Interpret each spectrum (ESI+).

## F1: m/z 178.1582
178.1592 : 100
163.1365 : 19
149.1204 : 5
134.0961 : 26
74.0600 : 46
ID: Tentative composition C12H20N+. This scan alone may not settle the call. Eluted at 18.2 min.

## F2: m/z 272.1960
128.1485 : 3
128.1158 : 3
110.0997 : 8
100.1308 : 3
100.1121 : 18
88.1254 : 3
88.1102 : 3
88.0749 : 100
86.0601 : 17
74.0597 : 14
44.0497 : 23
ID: Ranked ion formulas (unconfirmed): C13H26N3O3+ (score 0.75, explains 71%). Top candidate: [M+H]+ of C13H25N3O3. Under C13H26N3O3+: assigned ions: 100.1121 C6H14N+, 88.0749 C4H10NO+, 86.0601 C4H8NO+, 74.0597 C3H8NO+, 44.0497 C2H6N+. Eluted at 18.1 min.

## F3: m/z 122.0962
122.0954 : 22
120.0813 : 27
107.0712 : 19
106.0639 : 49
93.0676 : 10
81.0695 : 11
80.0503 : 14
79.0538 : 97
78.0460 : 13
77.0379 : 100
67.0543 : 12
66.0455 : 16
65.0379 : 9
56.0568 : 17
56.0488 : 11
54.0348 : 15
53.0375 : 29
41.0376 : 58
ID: Likely formula C8H11N ([M+H]+, ion C8H12N+). Likely class: Pyridines and derivatives. This scan alone may not settle the call. (p = 0.93). Eluted at 18.1 min.
Candidates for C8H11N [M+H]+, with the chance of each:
2,4,6-Trimethylpyridine, Cc1cc(C)nc(C)c1 28%
2,3,5-Trimethylpyridine, Cc1cnc(C)c(C)c1 8%
2,3,6-trimethylpyridine, Cc1ccc(C)c(C)n1 8%
2,4,5-trimethylpyridine, Cc1cc(C)c(C)cn1 3%
something else 53%
Peaks:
m/z 41.0376 C3H5+
m/z 53.0375 C4H5+
m/z 56.0488 C3H6N+
m/z 65.0379 C5H5+
m/z 67.0543 C5H7+
m/z 77.0379 C6H5+
m/z 78.0460 C6H6+•
m/z 79.0538 C6H7+
m/z 81.0695 C6H9+
m/z 106.0639 C7H8N+
m/z 122.0954 C8H12N+ precursor

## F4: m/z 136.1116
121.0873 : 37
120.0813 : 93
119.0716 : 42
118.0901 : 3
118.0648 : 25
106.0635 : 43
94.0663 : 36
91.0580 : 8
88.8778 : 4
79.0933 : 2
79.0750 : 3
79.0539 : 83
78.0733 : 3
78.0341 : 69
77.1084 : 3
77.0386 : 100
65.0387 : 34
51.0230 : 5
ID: Composition C9H14N+; not identified further. This scan alone may not settle the call. (p = 0.98). Eluted at 18.2 min.
Peaks:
m/z 51.0230 C4H3+
m/z 65.0387 C5H5+
m/z 77.0386 C6H5+
m/z 78.0341 C5H4N+
m/z 79.0539 C6H7+
m/z 120.0813 C8H10N+

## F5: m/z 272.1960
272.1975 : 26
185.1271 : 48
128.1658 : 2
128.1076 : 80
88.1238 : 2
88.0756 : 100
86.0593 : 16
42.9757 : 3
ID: Low-mass fragments fit 88.0756 C4H10NO+, 86.0593 C4H8NO+. Eluted at 18.1 min.

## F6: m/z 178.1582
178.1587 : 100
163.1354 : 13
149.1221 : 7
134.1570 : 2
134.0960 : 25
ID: Likely formula C12H19N ([M+H]+, ion C12H20N+). (p = 0.89). Eluted at 18.1 min.
Peaks:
m/z 134.0960 C9H12N+
m/z 163.1354 C11H17N+•
m/z 178.1587 C12H20N+ precursor

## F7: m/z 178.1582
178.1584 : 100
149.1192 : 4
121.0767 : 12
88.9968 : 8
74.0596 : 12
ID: Composition C12H20N+; not identified further. This scan alone may not settle the call. Eluted at 18.2 min.

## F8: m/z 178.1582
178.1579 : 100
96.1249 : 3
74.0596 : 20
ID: Tentative composition C12H20N+. This scan alone may not settle the call. Eluted at 18.1 min.

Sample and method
Organism or sample type: Aspergillus section Flavi
MS platform: Agilent Quadrupole Time-of-Flight LC/MS
Preparation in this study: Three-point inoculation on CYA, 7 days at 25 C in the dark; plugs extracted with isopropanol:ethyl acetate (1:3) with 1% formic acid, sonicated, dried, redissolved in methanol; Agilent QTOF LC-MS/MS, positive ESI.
This injection: medium: Czapek yeast agar (CYA); material: agar culture plugs; time: 7 days; extract: isopropanol:ethyl acetate (1:3) with 1% formic acid
Dataset: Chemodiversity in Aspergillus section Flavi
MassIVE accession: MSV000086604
